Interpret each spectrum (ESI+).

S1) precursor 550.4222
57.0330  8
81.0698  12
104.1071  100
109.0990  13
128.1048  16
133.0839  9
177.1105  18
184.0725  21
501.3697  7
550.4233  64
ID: Likely the lipid LPC O-21:1 (C29H60NO6P, [M+H]+). Estimated probability 0.77. Retention time: 336 s.
Annotated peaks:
57.0330: C3H5O+
81.0698: C6H9+
104.1071: C5H14NO+
501.3697: C28H54O5P+ (CH7NO lost)
550.4233: precursor

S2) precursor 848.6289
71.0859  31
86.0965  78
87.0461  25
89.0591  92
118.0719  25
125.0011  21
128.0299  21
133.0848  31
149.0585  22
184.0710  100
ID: Small ions: 89.0591 C4H9O2+, 86.0965 C5H12N+, 71.0859 C5H11+. Commonly read as 89.0591 (polyethylene glycol unit), though other structures fit. Retention time: 344 s.

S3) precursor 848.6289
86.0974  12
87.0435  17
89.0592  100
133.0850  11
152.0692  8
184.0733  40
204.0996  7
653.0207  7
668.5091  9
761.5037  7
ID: Small ions: 89.0592 C4H9O2+, 87.0435 C4H7O2+. Commonly read as 89.0592 (polyethylene glycol unit), though other structures fit. Retention time: 341 s.

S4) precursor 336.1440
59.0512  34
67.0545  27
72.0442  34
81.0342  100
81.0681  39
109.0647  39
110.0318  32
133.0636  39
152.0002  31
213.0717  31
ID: The ion is C17H22NO6+. A better scan would help confirm this. Retention time: 352 s.

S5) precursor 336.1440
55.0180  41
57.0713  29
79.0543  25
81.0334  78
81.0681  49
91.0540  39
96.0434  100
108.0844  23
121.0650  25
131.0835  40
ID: Ion formula probably C17H22NO6+. Estimated probability 0.84. Retention time: 348 s.
Annotated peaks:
55.0180: C3H3O+
79.0543: C6H7+
81.0334: C5H5O+
91.0540: C7H7+
96.0434: C5H6NO+
121.0650: C8H9O+

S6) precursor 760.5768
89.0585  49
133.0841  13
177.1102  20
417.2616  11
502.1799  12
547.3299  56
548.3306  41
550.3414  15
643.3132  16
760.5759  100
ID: Ion formula probably C38H82NO13+. A better scan would help confirm this. Retention time: 351 s.

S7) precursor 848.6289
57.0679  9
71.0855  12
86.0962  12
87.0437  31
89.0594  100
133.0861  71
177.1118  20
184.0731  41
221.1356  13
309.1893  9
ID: Small ions: 133.0861 C6H13O3+, 89.0594 C4H9O2+, 87.0437 C4H7O2+, 86.0962 C5H12N+, 71.0855 C5H11+. Commonly read as 133.0861 (polyethylene glycol unit), 89.0594 (polyethylene glycol unit), though other structures fit. Retention time: 342 s.

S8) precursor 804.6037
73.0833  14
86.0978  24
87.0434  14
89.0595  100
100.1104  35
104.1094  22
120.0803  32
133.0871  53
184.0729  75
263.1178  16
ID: Small ions: 120.0803 C8H10N+, 89.0595 C4H9O2+, 87.0434 C4H7O2+. Commonly read as 120.0803 (phenylalanine immonium), 89.0595 (polyethylene glycol unit), though other structures fit. Retention time: 346 s.

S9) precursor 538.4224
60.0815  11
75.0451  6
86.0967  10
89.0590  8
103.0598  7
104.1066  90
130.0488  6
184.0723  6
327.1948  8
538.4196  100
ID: C28H61NO6P+; most likely C28H60NO6P as [M+H]+. No structure assigned. Estimated probability 0.89. Retention time: 356 s.
Annotated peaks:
60.0815: C3H10N+
86.0967: C5H12N+
104.1066: C5H14NO+
130.0488: C5H8NO3+
538.4196: precursor
Ranked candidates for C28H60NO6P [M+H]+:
CC(C)CCCC(C)CCCC(C)CCCC(C)CCC(OP(=O)([O-])OCC[N+](C)(C)C)C(O)CO (0.06)
CCCCCCCCCCCCCCCCCCOCC(COP(=O)([O-])OCC[N+](C)(C)C)OCC (0.05)
CC(C)CCCC(C)CCCC(C)CCCC(C)CCOCC(O)COP(=O)([O-])OCC[N+](C)(C)C (in silico) (0.03)
something else (0.86)

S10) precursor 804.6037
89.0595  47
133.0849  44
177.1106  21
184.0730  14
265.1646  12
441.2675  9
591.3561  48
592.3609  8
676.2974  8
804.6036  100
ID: Ion formula probably C40H86NO14+. A better scan would help confirm this. Estimated probability 0.70. Retention time: 343 s.
Annotated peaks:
89.0595: C4H9O2+
133.0849: C6H13O3+
265.1646: C12H25O6+
441.2675: C20H41O10+
591.3561: C26H55O14+
804.6036: precursor
Ranked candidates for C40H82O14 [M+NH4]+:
CCCCCCCCCCCCCCOCCOCCOCCOCCOCCOCCOCCOCCOCCOCCOCCOCCOCCO (0.35)
something else (0.65)

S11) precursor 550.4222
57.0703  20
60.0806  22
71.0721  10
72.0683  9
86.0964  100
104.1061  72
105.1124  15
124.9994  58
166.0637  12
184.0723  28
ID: Likely the lipid LPC O-21:1 (C29H60NO6P, [M+H]+). Estimated probability 0.76. Retention time: 343 s.
Annotated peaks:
57.0703: C4H9+
60.0806: C3H10N+
86.0964: C5H12N+
104.1061: C5H14NO+
124.9994: C2H6O4P+

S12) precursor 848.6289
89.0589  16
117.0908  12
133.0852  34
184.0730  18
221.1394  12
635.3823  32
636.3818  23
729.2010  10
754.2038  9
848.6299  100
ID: Small ions: 117.0908 C6H13O2+, 89.0589 C4H9O2+. Commonly read as 89.0589 (polyethylene glycol unit), though other structures fit. Retention time: 342 s.

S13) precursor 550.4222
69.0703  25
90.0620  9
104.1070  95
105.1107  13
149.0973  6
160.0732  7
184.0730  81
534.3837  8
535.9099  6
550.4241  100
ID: Tentatively the lipid LPC O-21:1 (C29H60NO6P, [M+H]+). Estimated probability 0.52. Retention time: 342 s.
Annotated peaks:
69.0703: C5H9+
104.1070: C5H14NO+
550.4241: precursor

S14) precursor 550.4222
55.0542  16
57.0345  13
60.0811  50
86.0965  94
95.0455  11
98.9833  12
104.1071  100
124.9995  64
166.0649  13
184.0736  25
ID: Likely the lipid LPC O-21:1 (C29H60NO6P, [M+H]+). Estimated probability 0.75. Retention time: 341 s.
Annotated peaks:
55.0542: C4H7+
60.0811: C3H10N+
86.0965: C5H12N+
98.9833: H4O4P+
104.1071: C5H14NO+
124.9995: C2H6O4P+

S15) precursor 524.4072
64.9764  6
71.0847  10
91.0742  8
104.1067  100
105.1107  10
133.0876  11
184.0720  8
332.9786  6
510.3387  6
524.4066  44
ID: Likely the lipid LPC O-19:0 (C27H58NO6P, [M+H]+). Estimated probability 0.75. Retention time: 343 s.
Annotated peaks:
71.0847: C5H11+
91.0742: C4H11O2+
104.1067: C5H14NO+
524.4066: precursor

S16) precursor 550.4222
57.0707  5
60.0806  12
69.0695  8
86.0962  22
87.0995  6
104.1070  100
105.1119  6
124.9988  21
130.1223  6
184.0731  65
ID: Likely the lipid LPC O-21:1 (C29H60NO6P, [M+H]+). Estimated probability 0.78. Retention time: 343 s.
Annotated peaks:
57.0707: C4H9+
60.0806: C3H10N+
69.0695: C5H9+
86.0962: C5H12N+
104.1070: C5H14NO+
124.9988: C2H6O4P+
130.1223: C7H16NO+

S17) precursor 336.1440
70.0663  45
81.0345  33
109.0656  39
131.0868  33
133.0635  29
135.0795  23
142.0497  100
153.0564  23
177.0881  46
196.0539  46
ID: Ion formula probably C17H22NO6+. Retention time: 352 s.

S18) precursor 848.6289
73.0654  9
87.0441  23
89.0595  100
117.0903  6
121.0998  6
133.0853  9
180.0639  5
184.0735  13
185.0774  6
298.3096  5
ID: C42H90NO15+; most likely C42H86O15 as [M+NH4]+. No structure assigned. A better scan would help confirm this. Estimated probability 0.70. Retention time: 338 s.
Annotated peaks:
73.0654: C4H9O+
87.0441: C4H7O2+
89.0595: C4H9O2+
117.0903: C6H13O2+
133.0853: C6H13O3+
298.3096: C19H40NO+
Ranked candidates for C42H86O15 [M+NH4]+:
CCCCCCCCCCCCCCOCCOCCOCCOCCOCCOCCOCCOCCOCCOCCOCCOCCOCCOCCO (0.24)
something else (0.76)

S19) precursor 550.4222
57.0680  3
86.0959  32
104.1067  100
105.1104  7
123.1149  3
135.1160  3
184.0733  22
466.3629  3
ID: Likely the lipid LPC O-21:1 (C29H60NO6P, [M+H]+). Estimated probability 0.78. Retention time: 336 s.
Annotated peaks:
86.0959: C5H12N+
104.1067: C5H14NO+

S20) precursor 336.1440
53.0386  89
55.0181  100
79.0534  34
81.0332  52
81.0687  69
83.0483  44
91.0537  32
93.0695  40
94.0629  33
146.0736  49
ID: Ion formula probably C17H22NO6+. Estimated probability 0.61. Retention time: 352 s.
Annotated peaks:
53.0386: C4H5+
55.0181: C3H3O+
79.0534: C6H7+
81.0332: C5H5O+
81.0687: C6H9+
83.0483: C5H7O+
91.0537: C7H7+
93.0695: C7H9+

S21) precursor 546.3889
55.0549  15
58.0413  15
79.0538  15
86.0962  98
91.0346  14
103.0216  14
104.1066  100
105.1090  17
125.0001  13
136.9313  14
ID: C27H58NNaO6P+; most likely C27H58NO6P as [M+Na]+. No structure assigned. Estimated probability 0.75. Retention time: 327 s.
Annotated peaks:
55.0549: C4H7+
79.0538: C6H7+
86.0962: C5H12N+
104.1066: C5H14NO+

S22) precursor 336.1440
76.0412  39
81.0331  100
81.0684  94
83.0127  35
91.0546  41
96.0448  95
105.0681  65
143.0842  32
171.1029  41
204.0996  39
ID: Ion formula probably C17H22NO6+. Estimated probability 0.83. Retention time: 347 s.
Annotated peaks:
81.0331: C5H5O+
83.0127: C4H3O2+
91.0546: C7H7+
171.1029: C12H13N+•

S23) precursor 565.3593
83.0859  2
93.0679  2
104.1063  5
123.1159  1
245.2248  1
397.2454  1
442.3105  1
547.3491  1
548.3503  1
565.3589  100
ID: Candidate ion formulas, none certain: C32H50N2NaO5+ (score 0.10, explains 80%). Mass differences fit H2O to 547.3491. Small ions: 123.1159 C9H15+, 104.1063 C5H14NO+, 83.0859 C6H11+. Commonly read as 104.1063 (choline), though other structures fit. Retention time: 339 s.

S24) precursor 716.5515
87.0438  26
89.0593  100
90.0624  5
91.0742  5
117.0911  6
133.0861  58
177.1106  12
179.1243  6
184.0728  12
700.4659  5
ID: [M+NH4]+ of C36H74O12; a weak lead is CCCCCCCCCCCCCCOCCOCCOCCOCCOCCOCCOCCOCCOCCOCCOCCO or something close to it. Class: Organooxygen compounds. Estimated probability 0.60. Retention time: 347 s.
Annotated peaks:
87.0438: C4H7O2+
89.0593: C4H9O2+
117.0911: C6H13O2+
133.0861: C6H13O3+
Ranked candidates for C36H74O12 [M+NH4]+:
CCCCCCCCCCCCCCOCCOCCOCCOCCOCCOCCOCCOCCOCCOCCOCCO (0.60)
something else (0.40)

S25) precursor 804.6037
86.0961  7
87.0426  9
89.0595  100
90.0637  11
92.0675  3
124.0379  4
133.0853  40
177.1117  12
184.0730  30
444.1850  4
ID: Small ions: 89.0595 C4H9O2+, 86.0961 C5H12N+. Commonly read as 89.0595 (polyethylene glycol unit), though other structures fit. Retention time: 344 s.

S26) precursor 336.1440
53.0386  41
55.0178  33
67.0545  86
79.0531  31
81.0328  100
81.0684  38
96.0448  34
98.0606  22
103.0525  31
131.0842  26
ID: C17H22NO6+; most likely C17H21NO6 as [M+H]+. No structure assigned. Estimated probability 0.84. Retention time: 348 s.
Annotated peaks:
53.0386: C4H5+
55.0178: C3H3O+
67.0545: C5H7+
79.0531: C6H7+
81.0328: C5H5O+
96.0448: C5H6NO+
98.0606: C5H8NO+

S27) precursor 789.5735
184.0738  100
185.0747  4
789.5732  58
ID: Ion formula probably C42H82N2O9P+. Estimated probability 0.82. Retention time: 354 s.

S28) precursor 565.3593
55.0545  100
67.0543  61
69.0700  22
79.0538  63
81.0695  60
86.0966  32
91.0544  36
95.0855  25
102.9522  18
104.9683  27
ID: Small ions: 95.0855 C7H11+, 91.0544 C7H7+, 86.0966 C5H12N+, 81.0695 C6H9+, 79.0538 C6H7+, 69.0700 C5H9+, 67.0543 C5H7+, 55.0545 C4H7+. Commonly read as 91.0544 (benzyl or tropylium), though other structures fit. Retention time: 341 s.

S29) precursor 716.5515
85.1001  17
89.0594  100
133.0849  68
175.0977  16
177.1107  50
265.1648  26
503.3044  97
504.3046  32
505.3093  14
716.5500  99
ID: C36H78NO12+; most likely C36H74O12 as [M+NH4]+. No structure assigned. Class: Organooxygen compounds. Estimated probability 0.71. Retention time: 347 s.
Annotated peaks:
85.1001: C6H13+
89.0594: C4H9O2+
133.0849: C6H13O3+
265.1648: C12H25O6+
503.3044: C22H47O12+
716.5500: precursor
Ranked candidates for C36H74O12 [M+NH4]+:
CCCCCCCCCCCCCCOCCOCCOCCOCCOCCOCCOCCOCCOCCOCCOCCO (0.46)
something else (0.54)

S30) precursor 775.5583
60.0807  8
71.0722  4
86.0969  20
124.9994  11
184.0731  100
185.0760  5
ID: Small ions: 86.0969 C5H12N+, 60.0807 C3H10N+. Retention time: 330 s.

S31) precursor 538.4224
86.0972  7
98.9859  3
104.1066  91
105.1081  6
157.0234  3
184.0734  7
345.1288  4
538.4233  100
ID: C28H61NO6P+; most likely C28H60NO6P as [M+H]+. No structure assigned. Estimated probability 0.84. Retention time: 353 s.
Annotated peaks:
86.0972: C5H12N+
104.1066: C5H14NO+
538.4233: precursor

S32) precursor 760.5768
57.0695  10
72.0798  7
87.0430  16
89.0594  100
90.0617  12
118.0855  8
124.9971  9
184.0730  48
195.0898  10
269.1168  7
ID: Small ions: 118.0855 C5H12NO2+, 89.0594 C4H9O2+, 87.0430 C4H7O2+, 72.0798 C4H10N+, 57.0695 C4H9+. Commonly read as 89.0594 (polyethylene glycol unit), though other structures fit. Retention time: 350 s.

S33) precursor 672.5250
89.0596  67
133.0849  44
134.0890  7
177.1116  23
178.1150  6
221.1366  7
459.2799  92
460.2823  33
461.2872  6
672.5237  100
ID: C34H74NO11+; most likely C34H70O11 as [M+NH4]+. No structure assigned. Class: Organooxygen compounds. Estimated probability 0.88. Retention time: 353 s.
Annotated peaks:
89.0596: C4H9O2+
133.0849: C6H13O3+
177.1116: C8H17O4+
459.2799: C20H43O11+
672.5237: precursor
Ranked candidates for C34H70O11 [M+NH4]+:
CCCCCCCCCCCCCCOCCOCCOCCOCCOCCOCCOCCOCCOCCOCCO (0.28)
CCCCCCCCCCCCC(C)OCCOCCOCCOCCOCCOCCOCCOCCOCCOCCO (in silico) (0.05)
something else (0.67)

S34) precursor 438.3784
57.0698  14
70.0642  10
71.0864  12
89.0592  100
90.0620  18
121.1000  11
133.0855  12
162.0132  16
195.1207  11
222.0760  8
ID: Ion formula probably C23H52NO6+. A better scan would help confirm this. Estimated probability 0.72. Retention time: 326 s.
Annotated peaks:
57.0698: C4H9+
121.1000: C9H13+
Ranked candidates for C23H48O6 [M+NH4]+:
2-[2-[2-[2-(2-tridecoxyethoxy)ethoxy]ethoxy]ethoxy]ethanol, CCCCCCCCCCCCCOCCOCCOCCOCCOCCO (0.28)
something else (0.72)

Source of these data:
Source: Tunicata
Mass spectrometer: 6545 Q-TOF LC/MS
Preparation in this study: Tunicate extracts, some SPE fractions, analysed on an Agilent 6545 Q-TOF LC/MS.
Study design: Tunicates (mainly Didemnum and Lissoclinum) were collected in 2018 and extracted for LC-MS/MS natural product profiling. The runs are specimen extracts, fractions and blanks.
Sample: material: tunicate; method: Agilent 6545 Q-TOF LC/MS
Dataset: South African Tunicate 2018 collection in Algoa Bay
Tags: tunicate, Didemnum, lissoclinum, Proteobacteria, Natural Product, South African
